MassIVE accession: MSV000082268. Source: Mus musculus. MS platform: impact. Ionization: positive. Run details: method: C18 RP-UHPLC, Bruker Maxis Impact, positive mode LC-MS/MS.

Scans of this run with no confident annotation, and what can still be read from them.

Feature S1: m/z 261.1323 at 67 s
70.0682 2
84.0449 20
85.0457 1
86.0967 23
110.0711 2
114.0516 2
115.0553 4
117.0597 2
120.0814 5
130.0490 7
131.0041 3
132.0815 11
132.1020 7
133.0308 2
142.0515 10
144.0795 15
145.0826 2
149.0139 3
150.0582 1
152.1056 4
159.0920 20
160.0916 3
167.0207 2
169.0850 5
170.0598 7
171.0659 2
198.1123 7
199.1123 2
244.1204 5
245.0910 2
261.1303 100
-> By mass alone: 132.1020 C6H14NO2+, 132.0815 C9H10N+, 110.0711 C5H8N3+, 86.0967 C5H12N+, 84.0449 C4H6NO+. Often a marker: 86.0967 (leucine or isoleucine immonium), 84.0449 (glutamate or glutamine fragment); isomers are possible.

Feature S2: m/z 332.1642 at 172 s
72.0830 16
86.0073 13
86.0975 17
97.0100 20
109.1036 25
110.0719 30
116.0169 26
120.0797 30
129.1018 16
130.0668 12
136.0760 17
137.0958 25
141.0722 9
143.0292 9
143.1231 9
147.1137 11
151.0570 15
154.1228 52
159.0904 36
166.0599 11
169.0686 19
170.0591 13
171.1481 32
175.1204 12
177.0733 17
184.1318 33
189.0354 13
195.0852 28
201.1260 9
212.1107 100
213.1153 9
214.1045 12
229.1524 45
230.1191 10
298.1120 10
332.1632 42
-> By mass alone: 154.1228 C9H16NO+, 136.0760 C8H10NO+. Often a marker: 136.0760 (tyrosine immonium); isomers are possible.

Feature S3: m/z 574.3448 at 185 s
86.0976 54
110.0715 15 C5H8N3+
136.0781 13
140.0719 14
168.0667 11
173.1297 24
185.0925 18 C8H13N2O3+
197.1267 20 C8H15N5O+•
198.1238 14 C9H16N3O2+
199.1793 92
201.1253 11 C12H15N3+•
203.1027 79 C8H15N2O4+
209.1007 15
211.1426 12 C9H17N5O+•
214.1560 24
215.1382 29 C10H19N2O3+
217.1183 19 C9H17N2O4+
226.1178 37 C10H16N3O3+
227.1747 46 C12H23N2O2+
229.1183 42 C10H17N2O4+
229.1573 11 C14H19N3+•
231.0971 100 C9H15N2O5+
242.1488 17 C11H20N3O3+
243.1347 12 C11H19N2O4+
288.1178 11 C11H18N3O6+
326.1695 12 C15H24N3O5+
327.1663 14
328.2245 14
330.1642 11
339.2028 12
348.1773 35 C14H26N3O7+
440.2488 16 C20H34N5O6+
458.2607 30 C20H36N5O7+
459.2658 18
571.3453 33
572.3521 12
-> Best ion formula, uncertain: C26H48N5O9+.

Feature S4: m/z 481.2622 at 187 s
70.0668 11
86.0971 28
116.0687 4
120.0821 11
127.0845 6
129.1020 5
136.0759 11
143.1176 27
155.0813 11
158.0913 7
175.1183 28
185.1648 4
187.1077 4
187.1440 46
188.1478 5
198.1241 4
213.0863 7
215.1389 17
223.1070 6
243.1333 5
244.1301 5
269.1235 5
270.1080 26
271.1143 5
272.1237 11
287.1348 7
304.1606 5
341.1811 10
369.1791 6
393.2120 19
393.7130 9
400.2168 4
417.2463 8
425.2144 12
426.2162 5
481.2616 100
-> Precursor loses CH2O2 + H2O to 417.2463. By mass alone: 136.0759 C8H10NO+, 86.0971 C5H12N+. Often a marker: 136.0759 (tyrosine immonium), 86.0971 (leucine or isoleucine immonium); isomers are possible.

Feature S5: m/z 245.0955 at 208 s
58.9973 8
86.9914 23
88.0241 5
112.0188 5
113.0306 7
116.0168 100 C4H6NOS+
142.0678 43 C7H12NS+
143.0713 6
144.0105 20 C5H6NO2S+
162.0216 16 C5H8NO3S+ (C5H9N lost)
245.0965 11 precursor
-> Best ion formula, uncertain: C10H17N2O3S+. Class: Carboxylic acids and derivatives.
Structure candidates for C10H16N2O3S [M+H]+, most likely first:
CCC(C)C1=NC(C(=O)NCC(=O)O)CS1 (in silico): 12%
not listed: 88%

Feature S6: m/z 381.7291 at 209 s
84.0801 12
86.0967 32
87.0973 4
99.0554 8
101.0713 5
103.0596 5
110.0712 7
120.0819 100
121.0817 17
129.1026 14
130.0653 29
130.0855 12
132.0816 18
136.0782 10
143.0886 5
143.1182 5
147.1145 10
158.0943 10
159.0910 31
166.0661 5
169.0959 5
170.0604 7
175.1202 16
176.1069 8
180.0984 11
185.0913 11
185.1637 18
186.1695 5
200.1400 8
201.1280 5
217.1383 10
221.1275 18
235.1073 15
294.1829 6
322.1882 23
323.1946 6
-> By mass alone: 159.0910 C10H11N2+, 143.1182 C7H15N2O+, 130.0653 C9H8N+, 129.1026 C6H13N2O+, 110.0712 C5H8N3+, 99.0554 C4H7N2O+, 86.0967 C5H12N+, 84.0801 C5H10N+. Often a marker: 159.0910 (tryptophan immonium), 130.0653 (indole methylene), 86.0967 (leucine or isoleucine immonium); isomers are possible.

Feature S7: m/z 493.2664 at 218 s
86.0973 23 C5H12N+
110.0718 4 C5H8N3+
120.0805 100
121.0830 11
129.1016 10 C6H13N2O+
130.0855 5 C6H12NO2+
136.0747 8
141.1007 4
147.1141 6
171.1110 4
183.1128 5 C9H15N2O2+
186.0876 6 C7H12N3O3+
187.1074 8 C8H15N2O3+
187.1439 17 C9H19N2O2+
199.1804 8 C11H23N2O+
200.1378 14
204.1349 20 C8H18N3O3+
215.1397 5 C10H19N2O3+
227.1756 5 C12H23N2O2+
228.1337 24 C10H18N3O3+
229.1530 6
233.1646 44 C14H21N2O+
234.1667 5
235.1088 5
261.1588 12 C15H21N2O2+
285.1527 4
314.1803 6
315.1672 14 C13H23N4O5+
332.1908 4
337.1546 4
341.2190 6 C16H29N4O4+
354.1782 6
354.2177 4 C21H28N3O2+
371.2407 4
372.1881 7
389.2149 23 C17H31N3O7+•
-> Likely formula C24H36N4O7 ([M+H]+, ion C24H37N4O7+). Class: Polypeptides. A better scan would help confirm this.

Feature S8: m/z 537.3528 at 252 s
84.0443 12 C4H6NO+
120.0790 13
129.0659 38 C5H9N2O2+
130.0491 79 C5H8NO3+
131.0520 8
136.0690 7
147.0760 100 C5H11N2O3+
148.0031 56
148.0766 6
171.1165 5 C13H15+
201.1169 6
208.0635 6
227.1758 6 C12H23N2O2+
229.1581 11 C16H21O+
244.1250 6
271.2053 6 C19H27O+
309.2592 14
319.2398 9
337.2524 40
338.2541 6
355.2615 17 C24H35O2+
356.2656 9
395.1363 13
395.2538 8 C21H35N2O5+
396.1467 7
466.2958 6 C29H40NO4+ (H9NO3 lost)
482.2828 6
483.3244 17
484.3163 12 C25H44N2O7+•
501.3280 27
502.2588 14
502.3340 17
519.3431 13 C29H47N2O6+ (H2O lost)
520.2702 14
520.3491 7
535.2756 6
-> Likely formula C29H48N2O7 ([M+H]+, ion C29H49N2O7+). Class: Steroids and steroid derivatives. A better scan would help confirm this.
